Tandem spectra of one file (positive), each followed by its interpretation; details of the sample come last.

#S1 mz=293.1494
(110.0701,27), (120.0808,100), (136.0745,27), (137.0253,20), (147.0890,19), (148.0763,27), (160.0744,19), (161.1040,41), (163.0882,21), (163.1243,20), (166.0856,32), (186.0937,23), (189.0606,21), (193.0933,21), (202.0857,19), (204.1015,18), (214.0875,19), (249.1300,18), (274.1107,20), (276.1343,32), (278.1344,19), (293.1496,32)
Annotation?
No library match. No confident formula. Neutral losses: C3H9NO2 to 202.0857, C5H8O4 to 161.1040, C6H10O4 to 147.0890. Eluted at 1.0 min.

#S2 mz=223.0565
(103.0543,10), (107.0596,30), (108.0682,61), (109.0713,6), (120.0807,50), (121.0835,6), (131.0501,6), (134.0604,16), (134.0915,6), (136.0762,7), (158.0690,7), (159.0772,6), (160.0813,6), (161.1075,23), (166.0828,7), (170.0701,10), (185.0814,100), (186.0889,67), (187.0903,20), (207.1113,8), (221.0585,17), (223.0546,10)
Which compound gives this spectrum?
Ion formula probably C10H10ClN4+. What was isolated is the M+2 isotope of that ion. Eluted at 1.0 min.

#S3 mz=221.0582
(103.0532,7) C8H7+, (106.0640,4) C7H8N+, (107.0605,23) C6H7N2+, (108.0676,63), (120.0802,27) C8H10N+, (130.0656,4), (132.0806,5) C9H10N+ (loss of CClN3), (134.0592,5), (143.0566,4), (158.0705,4) C9H8N3+ (loss of CH2ClN), (159.0783,15), (160.0811,4), (168.0575,4), (169.0617,10), (170.0699,5), (175.0866,4), (176.0708,7), (178.0488,8), (185.0816,100) C10H9N4+ (loss of HCl), (186.0891,74), (187.0930,13), (221.0582,13) precursor
Identity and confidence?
Ion C10H10ClN4+, likely [M+H]+ of C10H9ClN4; structure open. Eluted at 1.0 min.
Ranked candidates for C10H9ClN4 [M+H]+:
- 4-N-(6-chloropyridazin-3-yl)benzene-1,4-diamine, Nc1ccc(Nc2ccc(Cl)nn2)cc1 11%
- Nc1ccc(Nc2nccc(Cl)n2)cc1 (in silico) 5%
- none of these 84%

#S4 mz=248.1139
(120.0809,13) C8H10N+, (130.0651,32) C9H8N+, (132.0809,13) C9H10N+, (133.0778,17) C8H9N2+, (144.0798,16), (146.0599,13) C9H8NO+, (158.0585,30), (160.0758,13), (172.0742,15), (189.1005,25), (201.1026,35), (202.0724,63) C9H8N5O+ (loss of C2H6O), (214.0733,29) C10H8N5O+ (loss of CH6O), (215.0792,81), (216.0863,36), (217.0949,67), (218.1010,22), (230.1027,74) C11H12N5O+ (loss of H2O), (231.1047,19), (232.0958,25), (246.1115,16), (248.1146,100)
Annotation?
Ion formula probably C11H14N5O2+. This scan alone may not settle the call. Eluted at 1.0 min.
Ranked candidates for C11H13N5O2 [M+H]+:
- CC(CO)c1cn2c3nc[nH]c3c(=O)n(C)c2n1 (in silico) 11%
- none of these 89%

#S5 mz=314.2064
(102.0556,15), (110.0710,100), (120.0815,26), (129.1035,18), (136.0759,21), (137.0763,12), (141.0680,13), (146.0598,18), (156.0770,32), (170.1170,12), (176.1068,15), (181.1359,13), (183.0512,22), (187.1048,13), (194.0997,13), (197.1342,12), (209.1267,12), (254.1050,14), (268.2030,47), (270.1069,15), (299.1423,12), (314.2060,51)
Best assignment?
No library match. Candidate ion formulas, none certain: C15H28N3O4+ (score 0.10, explains 66%). Neutral losses: CH2O2 to 268.2030. Small ions: 102.0556 C4H8NO2+. Eluted at 1.0 min.

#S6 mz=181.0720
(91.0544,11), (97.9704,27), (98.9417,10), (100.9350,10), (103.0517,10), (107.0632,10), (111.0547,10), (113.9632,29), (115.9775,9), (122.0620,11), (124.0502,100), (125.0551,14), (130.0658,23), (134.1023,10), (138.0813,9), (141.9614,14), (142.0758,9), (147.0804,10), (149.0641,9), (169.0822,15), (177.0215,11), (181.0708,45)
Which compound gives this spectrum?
The ion is C7H9N4O2+. This scan alone may not settle the call. Much of the strong signal is not assigned to this ion. Eluted at 1.0 min.

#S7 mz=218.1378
(103.0559,19) C8H7+, (108.0677,64) C3H10NO3+, (109.1037,15), (110.0718,16), (120.0813,14) C8H10N+ (loss of C2H10O4), (134.0562,15), (142.0784,16), (147.0917,17), (150.1067,12), (154.1224,100) C9H16NO+ (loss of CH2O2 + H2O), (155.1246,28), (158.0937,15), (161.0637,16), (163.0996,13), (172.1038,16), (172.1297,13), (174.0903,17), (178.0505,12), (185.0811,42), (186.0883,78), (202.1276,16), (216.1012,13)
What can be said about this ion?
Ion formula probably C10H20NO4+. This scan alone may not settle the call. Eluted at 1.0 min.

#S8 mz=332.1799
(102.0549,100) C4H8NO2+, (123.0444,85) C7H7O2+, (128.0683,25), (130.0639,28) C9H8N+, (130.0845,49), (132.1018,45) C6H14NO2+, (136.0764,24) C8H10NO+, (142.0850,51) C7H12NO2+, (143.1152,26), (149.0599,29) C9H9O2+, (155.0809,41) C7H11N2O2+, (156.0811,29) C11H10N+, (158.0577,50) C5H8N3O3+, (159.0916,28) C10H11N2+, (161.0594,29) C10H9O2+, (173.0911,74) C7H13N2O3+, (175.0853,96), (186.0622,29), (187.0740,39), (187.1057,86), (197.1272,38) C10H17N2O2+, (233.1454,25)
What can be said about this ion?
Ion formula probably C14H26N3O6+. This scan alone may not settle the call. Eluted at 1.1 min.

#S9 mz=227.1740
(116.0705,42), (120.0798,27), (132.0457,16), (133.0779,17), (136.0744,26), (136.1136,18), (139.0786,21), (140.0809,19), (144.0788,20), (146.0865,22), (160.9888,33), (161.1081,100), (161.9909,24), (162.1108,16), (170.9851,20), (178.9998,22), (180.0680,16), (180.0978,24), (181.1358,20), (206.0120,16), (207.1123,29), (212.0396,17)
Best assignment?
Ion formula probably C12H23N2O2+. This scan alone may not settle the call. Much of the strong signal is not assigned to this ion. Eluted at 1.1 min.

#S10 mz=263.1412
(103.0535,42) C8H7+, (120.0801,100) C8H10N+, (122.0953,16) C8H12N+, (132.0794,27), (134.0573,26), (138.0532,27), (143.0717,20) C7H11O3+, (146.1009,17), (148.0354,17), (150.0782,18), (163.0522,21) C8H7N2O2+, (170.0596,64) C11H8NO+ (loss of C3H11NO2), (170.0887,17), (173.0750,17), (198.0898,16), (203.0804,17) C11H11N2O2+ (loss of C3H8O), (204.0642,22) C11H10NO3+ (loss of C3H9N), (205.0459,17), (205.0973,21) C11H13N2O2+ (loss of C3H6O), (216.0323,37), (216.1026,22) C13H14NO2+ (loss of CH5NO), (219.1487,27) C13H19N2O+ (loss of CO2)
Best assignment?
Ion C14H19N2O3+, likely [M+H]+ of C14H18N2O3; structure open. This scan alone may not settle the call. Eluted at 1.2 min.
Ranked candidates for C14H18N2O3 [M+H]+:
- NC(Cc1c[nH]c2ccccc12)C(=O)OCCCO (in silico) 16%
- 2-methoxyethyl (2S)-2-amino-3-(1H-indol-3-yl)propanoate, COCCOC(=O)C(N)Cc1c[nH]c2ccccc12 7%
- none of these 77%

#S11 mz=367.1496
(120.0820,64) C8H10N+, (129.1031,30) C6H13N2O+, (136.0750,100) C8H10NO+, (144.0799,66) C10H10N+, (146.0613,26) C9H8NO+, (156.0805,41) C11H10N+, (160.0734,24), (166.0869,26) C9H12NO2+, (167.0342,30) C8H7O4+, (182.0593,23) C12H8NO+, (182.0808,28) C9H12NO3+, (184.0786,25) C12H10NO+, (188.0696,24) C11H10NO2+, (202.0894,28) C12H12NO2+, (213.0571,23), (230.0805,29) C13H12NO3+, (244.0887,29), (258.1106,22), (314.1007,25) C17H16NO5+ (loss of 2 H2O + NH3), (323.1349,29), (348.1862,26), (349.1432,27) C17H21N2O6+ (loss of H2O)
What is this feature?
Tentatively 1-beta-D-Glucopyranosyl-L-tryptophan, NC(Cc1cn(C2OC(CO)C(O)C(O)C2O)c2ccccc12)C(=O)O or a related isomer (C17H22N2O7, [M+H]+). This scan alone may not settle the call. Eluted at 1.2 min.
Ranked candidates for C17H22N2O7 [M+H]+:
- 1-beta-D-Glucopyranosyl-L-tryptophan, NC(Cc1cn(C2OC(CO)C(O)C(O)C2O)c2ccccc12)C(=O)O 30%
- none of these 70%

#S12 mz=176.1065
(91.0563,9) C7H7+ (loss of C4H7NO), (93.9468,9), (106.0662,13) C7H8N+ (loss of C4H6O), (107.0723,25), (108.0768,15), (110.0399,10), (114.0882,11), (116.0413,9), (120.0803,72) C8H10N+ (loss of C3H4O), (128.0480,26), (129.0715,9) C10H9+ (loss of CH5NO), (129.1019,11), (132.0805,22) C9H10N+ (loss of C2H4O), (133.0871,13), (134.0599,100) C8H8NO+ (loss of C3H6), (145.0687,9), (146.0609,18) C9H8NO+ (loss of C2H6), (148.0656,10), (159.0344,9), (161.1064,22), (174.0924,10), (176.1067,87) precursor
Which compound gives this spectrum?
Ion formula probably C11H14NO+. Eluted at 1.3 min.

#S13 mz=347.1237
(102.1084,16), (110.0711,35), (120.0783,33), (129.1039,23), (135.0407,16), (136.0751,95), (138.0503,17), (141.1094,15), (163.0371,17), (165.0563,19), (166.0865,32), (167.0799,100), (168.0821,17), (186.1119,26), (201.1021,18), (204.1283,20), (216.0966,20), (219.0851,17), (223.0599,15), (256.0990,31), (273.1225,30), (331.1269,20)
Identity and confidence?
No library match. No confident formula. Neutral losses: C2H2O3 to 273.1225. Eluted at 1.3 min.

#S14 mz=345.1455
(120.0869,19), (129.1011,50) C6H13N2O+, (130.0859,23) C6H12NO2+, (136.0753,93) C8H10NO+, (139.0877,19) C7H11N2O+, (148.1127,21) C10H14N+, (163.0380,49) C9H7O3+, (164.0699,19) C9H10NO2+, (167.0807,100) C8H11N2O2+, (178.0515,19) C9H8NO3+, (200.1159,20), (220.0914,24), (229.1198,20) C10H17N2O4+, (238.1085,20) C12H16NO4+, (256.0983,39) C15H14NO3+ (loss of C3H7NO2), (258.1155,19) C15H16NO3+ (loss of C3H5NO2), (269.1261,19), (270.1240,21), (273.1256,26) C15H17N2O3+ (loss of C3H4O2), (280.1222,32), (329.1586,25), (343.1328,23)
Identity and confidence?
Tentatively Tyr-Tyr, NC(Cc1ccc(O)cc1)C(=O)NC(Cc1ccc(O)cc1)C(=O)O or a related isomer (C18H20N2O5, [M+H]+). This scan alone may not settle the call. Eluted at 1.3 min.
Ranked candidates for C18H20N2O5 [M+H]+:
- Tyr-Tyr, NC(Cc1ccc(O)cc1)C(=O)NC(Cc1ccc(O)cc1)C(=O)O 28%
- none of these 72%

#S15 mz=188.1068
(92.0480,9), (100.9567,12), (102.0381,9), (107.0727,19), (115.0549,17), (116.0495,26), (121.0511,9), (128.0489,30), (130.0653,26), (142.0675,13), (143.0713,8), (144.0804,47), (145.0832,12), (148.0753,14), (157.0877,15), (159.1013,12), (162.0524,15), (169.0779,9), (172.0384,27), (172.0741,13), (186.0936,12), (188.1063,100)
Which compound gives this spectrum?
Ion formula probably C12H14NO+. Eluted at 1.3 min.

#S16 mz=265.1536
(93.0701,6) C7H9+, (96.0442,6) C5H6NO+, (103.0549,25) C8H7+, (104.0558,5), (110.0715,4), (120.0808,100) C8H10N+, (121.0848,11), (134.0577,4), (134.0999,5), (135.0921,9) C8H11N2+, (140.0714,5) C7H10NO2+, (144.0780,7), (145.0733,6), (159.0875,7), (163.1234,4) C10H15N2+, (175.1197,6), (176.1059,5) C11H14NO+ (loss of C3H7NO2), (189.1004,5), (221.1290,5) C12H17N2O2+ (loss of C2H4O), (231.0711,7), (248.1253,6), (263.1398,5)
Identity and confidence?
Ion formula probably C14H21N2O3+. Likely class: Carboxylic acids and derivatives. Eluted at 1.3 min.

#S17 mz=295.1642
(96.0440,21) C5H6NO+, (103.0541,17) C8H7+, (114.0555,16) C5H8NO2+, (119.0489,28) C8H7O+, (120.0814,16) C8H10N+, (121.0838,18), (132.0805,21) C9H10N+, (135.0883,19), (136.0757,100) C8H10NO+, (147.0880,16), (149.0659,24), (158.0963,15) C11H12N+, (162.0550,15) C9H8NO2+, (166.0847,20), (176.0932,21) C7H14NO4+, (187.0728,15) C7H11N2O4+, (191.1170,38) C11H15N2O+, (220.0911,16), (222.1237,16), (229.1459,15) C12H21O4+ (loss of C3H2N2), (247.1453,18) C14H19N2O2+ (loss of CH4O2), (248.0982,16)
Best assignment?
Ion C15H23N2O4+, likely [M+H]+ of C15H22N2O4; structure open. This scan alone may not settle the call. Eluted at 1.4 min.

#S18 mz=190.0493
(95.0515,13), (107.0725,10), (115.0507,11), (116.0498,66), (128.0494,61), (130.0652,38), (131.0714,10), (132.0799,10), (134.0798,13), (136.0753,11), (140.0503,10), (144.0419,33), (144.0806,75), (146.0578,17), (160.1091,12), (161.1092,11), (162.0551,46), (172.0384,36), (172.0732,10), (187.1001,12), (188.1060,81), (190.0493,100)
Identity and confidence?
The ion is C10H8NO3+. This scan alone may not settle the call. Eluted at 1.4 min.

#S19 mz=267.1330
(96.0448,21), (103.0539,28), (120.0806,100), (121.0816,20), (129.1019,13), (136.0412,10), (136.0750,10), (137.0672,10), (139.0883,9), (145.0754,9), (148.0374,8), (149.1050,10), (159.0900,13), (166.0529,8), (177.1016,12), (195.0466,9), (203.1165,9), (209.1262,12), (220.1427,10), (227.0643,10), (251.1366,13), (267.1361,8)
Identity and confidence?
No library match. Candidate ion formulas, none certain: C13H19N2O4+ (score 0.36, explains 69%). Eluted at 1.5 min.

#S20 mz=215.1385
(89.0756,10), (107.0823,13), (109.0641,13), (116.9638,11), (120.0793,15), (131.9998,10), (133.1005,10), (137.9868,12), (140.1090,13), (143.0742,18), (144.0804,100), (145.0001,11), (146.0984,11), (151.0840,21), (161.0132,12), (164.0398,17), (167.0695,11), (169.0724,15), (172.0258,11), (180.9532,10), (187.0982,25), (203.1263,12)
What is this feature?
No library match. Candidate ion formulas, none certain: C10H19N2O3+ (score 0.08, explains 49%). Eluted at 1.6 min.

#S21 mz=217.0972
(103.0566,8), (109.0652,7) C7H9O+, (113.9661,5), (115.0556,6) C9H7+, (118.0676,6), (127.0704,5), (143.0722,15), (144.0798,100) C10H10N+ (loss of C2H3NO2), (145.0794,7), (146.0852,7), (155.0643,6), (156.0768,6), (158.0929,6), (163.0389,5), (169.0756,12) C11H9N2+ (loss of CH4O2), (170.1201,7), (171.0722,6), (172.1136,9), (175.8162,5), (189.1456,6), (197.1046,5), (201.0993,9)
Identity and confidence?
Ion formula probably C12H13N2O2+. Eluted at 1.6 min.

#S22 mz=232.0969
(91.0544,12) C7H7+, (118.0634,44) C6H9NNa+, (120.0472,10), (128.0538,12), (142.0616,11) C8H9NNa+ (loss of C3H6O3), (143.0715,12) C7H11O3+ (loss of C4H4NNa), (144.0809,27) C10H10N+ (loss of CH5NaO3), (146.0590,24), (146.1153,10), (147.0965,11), (151.0620,14), (158.0930,11) C9H13NNa+ (loss of C2H2O3), (170.0582,12) C9H9NNaO+ (loss of C2H6O2), (175.0574,12), (187.0979,17), (188.0718,29), (188.1019,9), (214.0857,12) C11H13NNaO2+ (loss of H2O), (216.0679,10), (217.0646,10), (230.1115,13), (232.0958,100) precursor
Best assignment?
Ion formula probably C11H15NNaO3+. This scan alone may not settle the call. Eluted at 1.7 min.

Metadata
Listed for the study as a whole: Homo sapiens, Rattus norvegicus
Acquired on: maXis
Preparation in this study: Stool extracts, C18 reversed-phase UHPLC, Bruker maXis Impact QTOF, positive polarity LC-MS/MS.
Sample: material: stool; method: C18 RP-UHPLC, positive mode, Bruker maXis Impact
Project: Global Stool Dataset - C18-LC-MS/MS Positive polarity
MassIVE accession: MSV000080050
